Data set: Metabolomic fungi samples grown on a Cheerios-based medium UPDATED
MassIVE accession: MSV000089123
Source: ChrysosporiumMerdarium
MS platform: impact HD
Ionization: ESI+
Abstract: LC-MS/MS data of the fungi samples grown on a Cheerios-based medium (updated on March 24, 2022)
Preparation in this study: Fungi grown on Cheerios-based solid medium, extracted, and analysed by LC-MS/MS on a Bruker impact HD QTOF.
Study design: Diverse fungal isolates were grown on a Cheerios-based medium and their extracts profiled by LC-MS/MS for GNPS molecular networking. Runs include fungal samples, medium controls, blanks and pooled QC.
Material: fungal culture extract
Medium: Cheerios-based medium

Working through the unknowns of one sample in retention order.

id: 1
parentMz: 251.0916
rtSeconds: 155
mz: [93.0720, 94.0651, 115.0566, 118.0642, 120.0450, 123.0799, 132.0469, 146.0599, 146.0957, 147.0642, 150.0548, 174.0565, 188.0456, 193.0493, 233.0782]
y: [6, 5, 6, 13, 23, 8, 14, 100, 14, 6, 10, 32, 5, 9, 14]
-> Tentative composition C13H15O5+. A better scan would help confirm this. Much of the strong signal is not assigned to this ion.

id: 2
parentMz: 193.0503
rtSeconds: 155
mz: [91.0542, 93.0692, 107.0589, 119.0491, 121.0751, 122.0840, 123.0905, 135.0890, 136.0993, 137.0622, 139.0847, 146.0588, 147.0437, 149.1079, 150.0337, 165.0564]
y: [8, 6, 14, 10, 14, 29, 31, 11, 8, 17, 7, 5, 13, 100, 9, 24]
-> C10H9O4+; most likely C10H8O4 as [M+H]+. No structure assigned. Much of the strong signal is not assigned to this ion.

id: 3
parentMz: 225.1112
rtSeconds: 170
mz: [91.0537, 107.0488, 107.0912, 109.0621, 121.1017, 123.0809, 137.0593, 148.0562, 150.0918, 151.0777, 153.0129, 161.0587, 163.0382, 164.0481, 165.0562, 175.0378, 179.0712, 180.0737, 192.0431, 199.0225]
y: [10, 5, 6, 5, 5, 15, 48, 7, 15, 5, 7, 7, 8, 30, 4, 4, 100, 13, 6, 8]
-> Tentative composition C12H17O4+. A better scan would help confirm this.
Fragment ions: 91.0537: C7H7+ | 107.0488: C7H7O+ | 121.1017: C9H13+ | 123.0809: C8H11O+ | 164.0481: C9H8O3+• | 165.0562: C9H9O3+ (C3H8O lost) | 179.0712: C10H11O3+ (C2H6O lost)

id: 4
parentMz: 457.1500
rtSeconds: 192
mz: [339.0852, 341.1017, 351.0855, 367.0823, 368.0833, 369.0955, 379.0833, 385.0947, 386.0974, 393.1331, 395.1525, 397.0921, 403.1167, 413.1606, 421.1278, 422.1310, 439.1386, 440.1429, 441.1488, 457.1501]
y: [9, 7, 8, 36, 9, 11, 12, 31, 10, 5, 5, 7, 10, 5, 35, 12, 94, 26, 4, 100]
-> Formula candidates: C23H20F3N4O3+ 0.20. Neutral losses: H2O to 439.1386, 2 H2O to 421.1278, 3 H2O to 403.1167.

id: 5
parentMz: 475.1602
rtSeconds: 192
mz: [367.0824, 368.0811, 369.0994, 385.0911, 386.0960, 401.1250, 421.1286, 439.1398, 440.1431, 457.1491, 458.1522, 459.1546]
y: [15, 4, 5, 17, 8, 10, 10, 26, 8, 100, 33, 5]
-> Neutral losses: H2O to 457.1491, 2 H2O to 439.1398, 3 H2O to 421.1286.

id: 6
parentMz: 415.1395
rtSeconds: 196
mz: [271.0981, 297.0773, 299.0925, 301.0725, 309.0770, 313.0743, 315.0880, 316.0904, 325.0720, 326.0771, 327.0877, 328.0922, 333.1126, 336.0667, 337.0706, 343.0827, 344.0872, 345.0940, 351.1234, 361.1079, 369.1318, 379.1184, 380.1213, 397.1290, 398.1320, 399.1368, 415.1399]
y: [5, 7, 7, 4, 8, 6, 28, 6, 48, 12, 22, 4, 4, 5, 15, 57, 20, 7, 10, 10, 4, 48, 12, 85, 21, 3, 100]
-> C22H23O8+; most likely C22H22O8 as [M+H]+. No structure assigned.
Fragment ions: 271.0981: C16H15O4+ | 297.0773: C17H13O5+ | 299.0925: C17H15O5+ | 301.0725: C16H13O6+ | 309.0770: C18H13O5+ | 315.0880: C17H15O6+ | 325.0720: C18H13O6+ (C4H10O2 lost) | 327.0877: C18H15O6+ (C4H8O2 lost) | 333.1126: C21H17O4+ (CH6O4 lost) | 337.0706: C19H13O6+ (C3H10O2 lost) | 343.0827: C18H15O7+ (C4H8O lost) | 351.1234: C21H19O5+ (CH2O2 + H2O lost) | 361.1079: C22H17O5+ (3 H2O lost) | 379.1184: C22H19O6+ (2 H2O lost) | 397.1290: C22H21O7+ (H2O lost) | 415.1399: C22H23O8+ precursor

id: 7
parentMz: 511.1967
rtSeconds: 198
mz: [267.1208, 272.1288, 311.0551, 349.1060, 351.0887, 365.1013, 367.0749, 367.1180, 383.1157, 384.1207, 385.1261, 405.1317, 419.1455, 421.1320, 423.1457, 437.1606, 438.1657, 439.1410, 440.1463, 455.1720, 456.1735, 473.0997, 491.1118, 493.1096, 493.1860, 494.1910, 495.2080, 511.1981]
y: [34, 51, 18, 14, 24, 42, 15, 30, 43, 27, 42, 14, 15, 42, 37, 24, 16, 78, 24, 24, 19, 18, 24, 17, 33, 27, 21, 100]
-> Tentative composition C28H31O9+.
Fragment ions: 311.0551: C17H11O6+ | 349.1060: C21H17O5+ | 351.0887: C20H15O6+ | 365.1013: C21H17O6+ | 367.1180: C21H19O6+ | 383.1157: C21H19O7+ | 384.1207: C21H20O7+• | 405.1317: C24H21O6+ | 421.1320: C24H21O7+ (C4H10O2 lost) | 423.1457: C24H23O7+ (C4H8O2 lost) | 437.1606: C25H25O7+ (C3H6O2 lost) | 438.1657: C25H26O7+• | 439.1410: C24H23O8+ (C4H8O lost) | 455.1720: C25H27O8+ (C3H4O lost) | 493.1860: C28H29O8+ (H2O lost) | 511.1981: C28H31O9+ precursor

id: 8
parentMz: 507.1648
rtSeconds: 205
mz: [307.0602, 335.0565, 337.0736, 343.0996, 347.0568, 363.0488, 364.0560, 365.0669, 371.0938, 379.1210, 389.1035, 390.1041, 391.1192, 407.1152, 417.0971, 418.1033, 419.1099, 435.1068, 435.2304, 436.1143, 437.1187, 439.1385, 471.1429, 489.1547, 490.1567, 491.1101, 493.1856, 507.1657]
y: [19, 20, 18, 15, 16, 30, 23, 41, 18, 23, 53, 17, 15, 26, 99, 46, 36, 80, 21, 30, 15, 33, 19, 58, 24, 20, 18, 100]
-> Formula candidates: C26H28NaO9+ 0.57; C27H22F3N4O3+ 0.25. Top candidate: [M+Na]+ of C26H28O9. If C26H28NaO9+: fragment formulas: 489.1547 C26H26NaO8+, 419.1099 C22H20NaO7+, 407.1152 C23H19O7+, 391.1192 C23H19O6+, 389.1035 C23H17O6+, 379.1210 C22H19O6+, 371.0938 C23H15O5+, 365.0669 C20H13O7+, 363.0488 C18H12NaO7+, 343.0996 C13H20NaO9+, 337.0736 C19H13O6+, 335.0565 C19H11O6+. Neutral losses: H2O to 489.1547, 2 H2O to 471.1429.
